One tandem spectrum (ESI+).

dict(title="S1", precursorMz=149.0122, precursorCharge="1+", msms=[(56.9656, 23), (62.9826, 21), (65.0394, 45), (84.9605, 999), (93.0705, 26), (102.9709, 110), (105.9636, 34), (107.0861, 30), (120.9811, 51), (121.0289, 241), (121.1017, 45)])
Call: Likely calcium adduct ion: CaC3H9O4+. A better scan would help confirm this. (p = 0.71).

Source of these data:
Mass spectrometer: Q Exactive
Study design: Chemical standards were run on a Q Exactive to build reference MS/MS spectra for the GNPS library using the MSMS-Chooser workflow. Each run is a well of a plate holding one or more standards; no experimental groups are compared.
Run type: standard
Material: chemical standards for GNPS library
Dataset: MSMS-Chooser - GNPS00007
Repository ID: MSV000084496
